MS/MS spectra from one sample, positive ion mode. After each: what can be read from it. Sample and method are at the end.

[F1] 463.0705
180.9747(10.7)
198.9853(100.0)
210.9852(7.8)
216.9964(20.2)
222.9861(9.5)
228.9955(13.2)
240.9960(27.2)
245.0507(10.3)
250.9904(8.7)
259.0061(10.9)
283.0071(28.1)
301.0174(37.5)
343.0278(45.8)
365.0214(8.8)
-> Precursor loses C6H10O5 to 301.0174, C6H12O6 to 283.0071. tR 0.4 min.

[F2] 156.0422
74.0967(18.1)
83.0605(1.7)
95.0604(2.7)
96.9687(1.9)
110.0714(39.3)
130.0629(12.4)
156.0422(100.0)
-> Tentative composition C3H11NO4P+. The call may need more than this one scan. tR 0.3 min.

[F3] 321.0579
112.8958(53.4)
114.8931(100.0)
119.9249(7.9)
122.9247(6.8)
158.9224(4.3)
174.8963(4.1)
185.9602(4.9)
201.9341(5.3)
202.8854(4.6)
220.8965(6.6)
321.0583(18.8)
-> Reads as inorganic or metal-containing ion. (p = 0.80). tR 0.3 min.

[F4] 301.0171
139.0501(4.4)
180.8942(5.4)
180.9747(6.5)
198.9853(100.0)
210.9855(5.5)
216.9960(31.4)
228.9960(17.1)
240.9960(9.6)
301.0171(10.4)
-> Reads as inorganic or metal-containing ion. This scan alone may not settle the call. (p = 0.56). tR 0.4 min.

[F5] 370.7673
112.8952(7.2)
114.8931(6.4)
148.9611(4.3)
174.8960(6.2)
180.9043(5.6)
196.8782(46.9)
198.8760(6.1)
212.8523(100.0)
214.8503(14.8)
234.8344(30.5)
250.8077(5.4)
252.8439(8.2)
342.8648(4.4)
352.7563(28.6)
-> Reads as inorganic or metal-containing ion. (p = 0.80). tR 0.3 min.

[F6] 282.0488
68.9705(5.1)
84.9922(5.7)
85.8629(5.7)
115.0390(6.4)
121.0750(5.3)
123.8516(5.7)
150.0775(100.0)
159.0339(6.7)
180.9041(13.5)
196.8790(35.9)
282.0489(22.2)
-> Fragments with one fitting formula: 150.0775 C6H8N5+, 115.0390 C5H7O3+. tR 0.3 min.

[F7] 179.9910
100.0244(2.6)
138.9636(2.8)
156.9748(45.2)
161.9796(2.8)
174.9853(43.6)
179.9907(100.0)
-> Reads as inorganic or metal-containing ion. (p = 0.80). tR 0.2 min.

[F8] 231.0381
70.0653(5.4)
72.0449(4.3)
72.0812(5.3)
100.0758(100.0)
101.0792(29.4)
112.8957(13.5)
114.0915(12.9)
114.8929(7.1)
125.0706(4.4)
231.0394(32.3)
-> Not annotated. tR 0.3 min.

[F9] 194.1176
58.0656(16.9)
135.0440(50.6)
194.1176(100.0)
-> C11H16NO2+; most likely C11H16NO2 as [M]+. No structure assigned. (p = 0.88). tR 0.1 min.
Annotated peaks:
- m/z 58.0656 C3H8N+
- m/z 135.0440 C8H7O2+ (loss of C3H9N)
- m/z 194.1176 precursor
Possible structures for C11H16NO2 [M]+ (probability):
- (4-carboxyphenyl)methyl-trimethylazanium, C[N+](C)(C)Cc1ccc(C(=O)O)cc1: 0.51
- (3-carboxyphenyl)methyl-trimethylazanium, C[N+](C)(C)Cc1cccc(C(=O)O)c1: 0.06
- something else: 0.43

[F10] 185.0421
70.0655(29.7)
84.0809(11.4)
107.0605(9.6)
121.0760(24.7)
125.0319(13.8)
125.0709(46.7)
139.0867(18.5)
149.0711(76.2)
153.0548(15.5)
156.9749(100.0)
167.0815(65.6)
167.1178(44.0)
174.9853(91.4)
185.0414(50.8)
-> Tentative composition C4H5N6O3+. Possibly formed in the source. Some main peaks are unassigned, so the spectrum may be mixed. tR 0.3 min.

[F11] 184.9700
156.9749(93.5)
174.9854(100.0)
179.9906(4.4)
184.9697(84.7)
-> Reads as inorganic or metal-containing ion. (p = 0.80). tR 0.2 min.

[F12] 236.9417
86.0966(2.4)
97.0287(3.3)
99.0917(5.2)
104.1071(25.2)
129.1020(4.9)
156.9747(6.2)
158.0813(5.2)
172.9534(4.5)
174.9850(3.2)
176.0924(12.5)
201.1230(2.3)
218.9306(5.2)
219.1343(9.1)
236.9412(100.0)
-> Reads as inorganic or metal-containing ion. This scan alone may not settle the call. (p = 0.78). tR 0.2 min.

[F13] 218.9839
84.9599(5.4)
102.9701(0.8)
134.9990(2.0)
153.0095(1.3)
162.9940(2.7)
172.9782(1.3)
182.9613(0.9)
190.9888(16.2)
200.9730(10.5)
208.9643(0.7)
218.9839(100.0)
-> Reads as inorganic or metal-containing ion. This scan alone may not settle the call. (p = 0.78). tR 0.2 min.

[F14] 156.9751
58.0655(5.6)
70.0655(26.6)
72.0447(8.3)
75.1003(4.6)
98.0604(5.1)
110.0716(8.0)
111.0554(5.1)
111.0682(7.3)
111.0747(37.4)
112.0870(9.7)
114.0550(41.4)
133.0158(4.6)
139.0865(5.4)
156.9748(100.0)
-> Not annotated. tR 0.2 min.

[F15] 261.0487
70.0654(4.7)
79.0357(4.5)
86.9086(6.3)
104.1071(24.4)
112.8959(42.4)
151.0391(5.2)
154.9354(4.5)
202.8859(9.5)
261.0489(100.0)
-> Fragments with one fitting formula: 70.0654 C4H8N+. tR 0.3 min.

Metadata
Organism: Homo sapiens
Acquired on: Q Exactive
This injection: clinical group: Staphylococcus aureus device infection; method: C18 reverse phase, positive ESI, Q Exactive; treatment: bacteriophage therapy with antibiotics; extract: methanol-water (4:1); time: day 23; material: saliva swab
Title: Bacteriophage
MassIVE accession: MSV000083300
